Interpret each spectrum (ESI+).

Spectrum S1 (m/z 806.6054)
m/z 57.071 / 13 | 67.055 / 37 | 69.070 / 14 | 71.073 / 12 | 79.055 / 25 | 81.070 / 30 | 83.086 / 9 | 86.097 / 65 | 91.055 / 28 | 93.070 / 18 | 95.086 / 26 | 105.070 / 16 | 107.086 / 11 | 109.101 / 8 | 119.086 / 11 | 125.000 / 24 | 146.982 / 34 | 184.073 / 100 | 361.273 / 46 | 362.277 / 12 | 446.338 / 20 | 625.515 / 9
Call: Ion formula probably C47H85NO7P+. tR 283 s.
Assigned peaks: 57.071 = C4H9+; 67.055 = C5H7+; 69.070 = C5H9+; 79.055 = C6H7+; 81.070 = C6H9+; 83.086 = C6H11+; 86.097 = C5H12N+; 91.055 = C7H7+; 93.070 = C7H9+; 95.086 = C7H11+; 105.070 = C8H9+; 107.086 = C8H11+; 109.101 = C8H13+; 119.086 = C9H11+; 125.000 = C2H6O4P+; 184.073 = C5H15NO4P+; 361.273 = C23H37O3+; 446.338 = C28H46O4+•; 625.515 = C34H74O7P+

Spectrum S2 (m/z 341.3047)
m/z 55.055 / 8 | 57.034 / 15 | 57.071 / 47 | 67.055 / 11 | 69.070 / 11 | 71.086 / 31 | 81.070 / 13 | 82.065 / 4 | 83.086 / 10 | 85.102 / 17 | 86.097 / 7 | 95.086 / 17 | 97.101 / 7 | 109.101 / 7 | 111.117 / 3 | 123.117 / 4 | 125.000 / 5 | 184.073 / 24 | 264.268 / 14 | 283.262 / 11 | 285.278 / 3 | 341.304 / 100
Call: Fragments with one fitting formula: 123.117 C9H15+, 111.117 C8H15+, 109.101 C8H13+, 97.101 C7H13+, 95.086 C7H11+, 86.097 C5H12N+, 85.102 C6H13+, 83.086 C6H11+, 82.065 C5H8N+, 81.070 C6H9+, 71.086 C5H11+, 69.070 C5H9+, 67.055 C5H7+, 57.071 C4H9+, 57.034 C3H5O+, 55.055 C4H7+. tR 284 s.

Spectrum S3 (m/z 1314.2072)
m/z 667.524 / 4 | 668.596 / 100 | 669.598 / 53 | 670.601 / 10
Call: Ion formula probably C84H158N2NaO6+. Another ion of the same compound would help confirm this. Much of the strong signal is not assigned to this ion. tR 284 s.

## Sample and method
Sample origin: Mus musculus
Instrument: Q Exactive Plus
Run details: treatment: vehicle; time: 10 days of treatment; intestine segment position: C; material: large intestine tissue; health: acute Chagas disease (T. cruzi infected)
Data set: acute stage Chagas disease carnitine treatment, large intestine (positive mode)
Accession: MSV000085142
